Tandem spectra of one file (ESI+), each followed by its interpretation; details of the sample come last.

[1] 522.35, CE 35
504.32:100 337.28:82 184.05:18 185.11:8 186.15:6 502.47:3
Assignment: Ion formula probably C26H51NO7P+. The selected precursor is its M+2 isotope peak. The spectrum may be mixed. Retention time: 2381 s.

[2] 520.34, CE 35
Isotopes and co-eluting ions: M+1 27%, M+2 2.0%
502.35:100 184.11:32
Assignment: Ion formula probably C26H51NO7P+. This scan alone may not settle the call. Retention time: 2382 s.

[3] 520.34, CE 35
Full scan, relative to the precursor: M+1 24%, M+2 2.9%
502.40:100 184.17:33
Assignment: Ion formula probably C26H51NO7P+. This scan alone may not settle the call. Retention time: 2384 s.

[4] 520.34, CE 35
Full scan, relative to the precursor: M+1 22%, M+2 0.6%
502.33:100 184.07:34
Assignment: A weak lead: LPC 18:2, C26H50NO7P, [M+H]+. This scan alone may not settle the call. Estimated probability 0.67. Retention time: 2385 s.

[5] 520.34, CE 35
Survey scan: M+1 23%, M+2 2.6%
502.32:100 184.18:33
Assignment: Ion formula probably C26H51NO7P+. This scan alone may not settle the call. Retention time: 2387 s.

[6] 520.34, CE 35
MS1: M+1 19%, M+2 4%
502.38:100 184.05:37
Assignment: Ion formula probably C26H51NO7P+. This scan alone may not settle the call. Retention time: 2389 s.

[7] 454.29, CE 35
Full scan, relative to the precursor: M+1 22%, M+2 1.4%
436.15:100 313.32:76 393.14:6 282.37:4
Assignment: Ion formula probably C21H45NO7P+. This scan alone may not settle the call. Retention time: 2396 s.

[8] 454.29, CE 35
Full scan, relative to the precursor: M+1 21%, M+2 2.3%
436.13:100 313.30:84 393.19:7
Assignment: Ion formula probably C21H45NO7P+. This scan alone may not settle the call. Retention time: 2398 s.

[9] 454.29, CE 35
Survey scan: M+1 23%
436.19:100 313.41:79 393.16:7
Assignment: Ion formula probably C21H45NO7P+. This scan alone may not settle the call. Retention time: 2404 s.

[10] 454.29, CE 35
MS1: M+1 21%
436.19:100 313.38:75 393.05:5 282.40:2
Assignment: Ion formula probably C21H45NO7P+. This scan alone may not settle the call. Retention time: 2406 s.

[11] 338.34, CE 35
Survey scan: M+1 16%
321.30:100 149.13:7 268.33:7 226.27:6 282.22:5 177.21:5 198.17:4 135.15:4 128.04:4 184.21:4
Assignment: Composition C22H44NO+; not identified further. This scan alone may not settle the call. Retention time: 2505 s.

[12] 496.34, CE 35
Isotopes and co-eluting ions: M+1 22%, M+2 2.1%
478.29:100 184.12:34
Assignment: Ion formula probably C24H51NO7P+. This scan alone may not settle the call. Retention time: 2577 s.

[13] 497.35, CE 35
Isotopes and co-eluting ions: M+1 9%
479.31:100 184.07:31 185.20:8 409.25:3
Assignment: Ion formula probably C24H51NO7P+. The selected precursor is its M+1 isotope peak. Estimated probability 0.71. Retention time: 2578 s.

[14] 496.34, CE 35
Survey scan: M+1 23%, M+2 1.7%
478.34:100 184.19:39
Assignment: Ion formula probably C24H51NO7P+. This scan alone may not settle the call. Retention time: 2579 s.

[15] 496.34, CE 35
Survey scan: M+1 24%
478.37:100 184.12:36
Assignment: Composition C24H51NO7P+; not identified further. This scan alone may not settle the call. Retention time: 2584 s.

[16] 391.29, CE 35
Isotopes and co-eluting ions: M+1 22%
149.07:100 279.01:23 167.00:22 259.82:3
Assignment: Reads as siloxane background ion. This scan alone may not settle the call. Estimated probability 0.93. Retention time: 3010 s.

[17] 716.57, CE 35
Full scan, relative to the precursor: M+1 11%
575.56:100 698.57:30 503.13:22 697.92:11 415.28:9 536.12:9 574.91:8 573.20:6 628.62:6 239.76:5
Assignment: Ion formula probably C40H79NO7P+. This scan alone may not settle the call. Estimated probability 0.72. Retention time: 3284 s.

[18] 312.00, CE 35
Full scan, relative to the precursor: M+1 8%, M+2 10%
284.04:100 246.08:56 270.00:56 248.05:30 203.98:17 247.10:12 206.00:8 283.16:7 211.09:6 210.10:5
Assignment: Reads as inorganic or metal-containing ion. This scan alone may not settle the call. Estimated probability 0.78. Retention time: 3311 s.

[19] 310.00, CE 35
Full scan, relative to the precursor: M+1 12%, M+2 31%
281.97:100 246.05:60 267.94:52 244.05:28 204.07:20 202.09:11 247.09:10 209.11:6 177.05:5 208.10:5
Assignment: Reads as inorganic or metal-containing ion. Estimated probability 0.80. Retention time: 3313 s.

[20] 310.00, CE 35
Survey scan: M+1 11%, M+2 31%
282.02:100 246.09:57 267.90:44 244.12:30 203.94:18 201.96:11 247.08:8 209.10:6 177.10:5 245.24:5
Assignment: Reads as inorganic or metal-containing ion. This scan alone may not settle the call. Estimated probability 0.78. Retention time: 3336 s.

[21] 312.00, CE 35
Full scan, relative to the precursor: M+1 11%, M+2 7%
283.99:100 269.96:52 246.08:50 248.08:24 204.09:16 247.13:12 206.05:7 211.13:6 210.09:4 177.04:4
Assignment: Reads as inorganic or metal-containing ion. This scan alone may not settle the call. Estimated probability 0.78. Retention time: 3337 s.

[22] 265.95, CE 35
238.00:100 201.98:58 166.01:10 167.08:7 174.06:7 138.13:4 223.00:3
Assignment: Reads as inorganic or metal-containing ion. This scan alone may not settle the call. Estimated probability 0.78. Retention time: 3337 s.

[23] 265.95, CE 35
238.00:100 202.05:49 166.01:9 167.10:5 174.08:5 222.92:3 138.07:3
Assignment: Reads as inorganic or metal-containing ion. This scan alone may not settle the call. Estimated probability 0.78. Retention time: 3374 s.

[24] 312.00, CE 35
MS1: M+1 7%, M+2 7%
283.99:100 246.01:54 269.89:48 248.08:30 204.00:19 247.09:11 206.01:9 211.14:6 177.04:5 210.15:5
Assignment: Reads as inorganic or metal-containing ion. This scan alone may not settle the call. Estimated probability 0.78. Retention time: 3381 s.

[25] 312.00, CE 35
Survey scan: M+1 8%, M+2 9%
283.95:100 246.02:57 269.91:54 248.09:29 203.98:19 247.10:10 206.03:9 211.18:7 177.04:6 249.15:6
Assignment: Reads as metal adduct ion. This scan alone may not settle the call. Estimated probability 0.69. Retention time: 3413 s.

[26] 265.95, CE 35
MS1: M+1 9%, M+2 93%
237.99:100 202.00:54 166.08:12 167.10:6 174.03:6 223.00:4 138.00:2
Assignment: Reads as inorganic or metal-containing ion. This scan alone may not settle the call. Estimated probability 0.78. Retention time: 3413 s.

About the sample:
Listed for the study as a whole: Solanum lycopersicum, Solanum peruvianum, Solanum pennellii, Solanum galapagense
Instrument: LTQ-FT (Thermo Fisher Scientific)
Run details: tissue: fruit; organism: Solanum pennellii; cultivar: LA0716
Dataset: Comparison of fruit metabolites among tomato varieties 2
